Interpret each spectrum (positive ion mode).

Scan(SpectrumId=1, Z="1+", ParentMz=174.1279, Mz=np.array([87.044, 95.988, 106.065, 118.065, 130.033, 132.081, 133.927, 144.081, 145.089, 151.939, 158.097, 159.104, 174.128]), y=np.array([4, 1, 2, 5, 2, 20, 2, 2, 4, 3, 2, 5, 100]), annotation=["", "", "C7H8N+ (loss of C5H8)", "C8H8N+ (loss of C4H8)", "", "C9H10N+ (loss of C3H6)", "", "C10H10N+ (loss of C2H6)", "C10H11N+•", "", "C11H12N+ (loss of CH4)", "C11H13N+•", "C12H16N+ precursor"])
Likely 2,2,4-Trimethyl-1,2-dihydroquinoline, CC1=CC(C)(C)Nc2ccccc21 or a close isomer (C12H15N, [M+H]+). Likely class: Quinolines and derivatives. Estimated probability 0.71. Elutes at 590 s. CE 30.
Possible structures for C12H15N [M+H]+ (probability): 2,2,4-Trimethyl-1,2-dihydroquinoline, CC1=CC(C)(C)Nc2ccccc21: 42% | other: 58%

Scan(SpectrumId=2, Z="1+", ParentMz=171.1493, Mz=np.array([55.055, 69.070, 72.045, 83.086, 89.071, 107.950, 125.132, 125.961, 130.966, 148.977, 166.988, 171.149]), y=np.array([7, 14, 62, 22, 89, 3, 4, 3, 4, 12, 2, 100]), annotation=["C4H7+ (loss of C5H12N2O)", "C5H9+ (loss of C4H10N2O)", "C3H6NO+ (loss of C6H13N)", "C6H11+ (loss of C3H8N2O)", "C3H9N2O+ (loss of C6H10)", "", "", "", "", "", "", "C9H19N2O+ precursor"])
C9H19N2O+; most likely C9H18N2O as [M+H]+. No structure assigned. Estimated probability 0.89. Elutes at 590 s. CE 30.
Possible structures for C9H18N2O [M+H]+ (probability): 3-Cyclohexyl-1,1-dimethylurea, CN(C)C(=O)NC1CCCCC1: 28% | other: 72%

Scan(SpectrumId=3, Z="1+", ParentMz=712.3741, Mz=np.array([87.044, 89.060, 133.086, 149.024, 166.087, 177.112, 180.102, 193.050, 219.066, 237.076, 255.087, 281.102, 282.105, 283.174, 301.154, 303.168, 307.119, 325.129, 325.164, 326.133, 369.156, 413.182, 422.176, 457.208, 501.234, 695.349, 696.353, 712.375]), y=np.array([5, 53, 31, 57, 11, 8, 22, 100, 5, 54, 12, 69, 7, 9, 18, 4, 5, 56, 5, 5, 39, 40, 14, 21, 9, 51, 8, 13]), annotation=["C4H7O2+", "C4H9O2+", "", "C8H5O3+", "C9H12NO2+", "C8H17O4+", "C10H14NO2+", "C10H9O4+", "", "C12H13O5+", "C12H15O6+", "C14H17O6+", "", "", "", "", "", "C16H21O7+", "C17H25O6+", "", "C18H25O8+", "", "", "", "", "C32H55O16+ (loss of NH3)", "", "C32H58NO16+ precursor"])
Ion formula probably C32H58NO16+. Another ion of the same compound would help confirm this. Estimated probability 0.67. Elutes at 593 s. CE 30.

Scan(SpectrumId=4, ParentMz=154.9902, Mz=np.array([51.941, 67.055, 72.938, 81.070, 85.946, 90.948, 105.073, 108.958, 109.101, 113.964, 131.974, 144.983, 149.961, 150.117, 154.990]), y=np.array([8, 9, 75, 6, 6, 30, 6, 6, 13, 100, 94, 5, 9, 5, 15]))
Likely inorganic or metal-containing ion. Estimated probability 0.80. Elutes at 598 s. CE 30.

Scan(SpectrumId=5, Z="1+", ParentMz=84.0809, Mz=np.array([56.050, 67.055, 84.081]), y=np.array([56, 8, 100]), annotation=["C3H6N+ (loss of C2H4)", "C5H7+ (loss of NH3)", "C5H10N+ precursor"])
C5H10N+; most likely C5H9N as [M+H]+. No structure assigned. Estimated probability 0.74. Elutes at 601 s. CE 30.
Possible structures for C5H11NO [M+H-H2O]+ (probability): Prolinol, OCC1CCCN1: 18% | other: 82%

Scan(SpectrumId=6, Z="1+", ParentMz=171.1492, Mz=np.array([55.055, 67.900, 67.904, 69.070, 72.045, 83.086, 89.071, 90.074, 95.086, 107.950, 125.132, 125.961, 130.966, 148.977, 166.987, 171.149]), y=np.array([5, 7, 4, 10, 69, 20, 76, 2, 2, 3, 2, 2, 2, 10, 4, 100]), annotation=["C4H7+ (loss of C5H12N2O)", "", "", "C5H9+ (loss of C4H10N2O)", "C3H6NO+ (loss of C6H13N)", "C6H11+ (loss of C3H8N2O)", "C3H9N2O+ (loss of C6H10)", "", "", "", "", "", "", "", "", "C9H19N2O+ precursor"])
C9H19N2O+; most likely C9H18N2O as [M+H]+. No structure assigned. Estimated probability 0.89. Elutes at 622 s. CE 30.
Possible structures for C9H18N2O [M+H]+ (probability): 3-Cyclohexyl-1,1-dimethylurea, CN(C)C(=O)NC1CCCCC1: 28% | other: 72%

Scan(SpectrumId=7, Z="1+", ParentMz=171.1491, Mz=np.array([55.055, 67.901, 67.905, 69.070, 72.045, 83.086, 89.071, 107.951, 125.132, 125.961, 130.966, 148.977, 171.149]), y=np.array([9, 10, 3, 12, 62, 22, 91, 2, 2, 3, 3, 10, 100]), annotation=["C4H7+ (loss of C5H12N2O)", "", "", "C5H9+ (loss of C4H10N2O)", "C3H6NO+ (loss of C6H13N)", "C6H11+ (loss of C3H8N2O)", "C3H9N2O+ (loss of C6H10)", "", "", "", "", "", "C9H19N2O+ precursor"])
C9H19N2O+; most likely C9H18N2O as [M+H]+. No structure assigned. Estimated probability 0.89. Elutes at 654 s. CE 30.
Possible structures for C9H18N2O [M+H]+ (probability): 3-Cyclohexyl-1,1-dimethylurea, CN(C)C(=O)NC1CCCCC1: 28% | other: 72%

Scan(SpectrumId=8, ParentMz=187.1262, Mz=np.array([55.055, 55.935, 83.086, 88.022, 90.948, 105.048, 118.967, 119.975, 123.945, 128.951, 142.069, 146.961, 163.940, 181.951, 187.126]), y=np.array([4, 5, 21, 100, 2, 5, 3, 3, 3, 3, 3, 3, 3, 5, 44]), annotation=["", "", "C6H11+ (loss of C3H8N2S)", "C3H6NS+ (loss of C6H13N)", "", "C3H9N2S+ (loss of C6H10)", "", "", "", "", "", "", "", "", "C9H19N2S+ precursor"])
Tentatively 3-cyclohexyl-1,1-dimethylthiourea, CN(C)C(=S)NC1CCCCC1 or a related isomer (C9H18N2S, [M+H]+). Estimated probability 0.52. Elutes at 664 s. CE 30.
Possible structures for C9H18N2S [M+H]+ (probability): 3-cyclohexyl-1,1-dimethylthiourea, CN(C)C(=S)NC1CCCCC1: 47% | other: 53%

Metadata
Acquired on: Thermo Scientific Q Exactive Plus
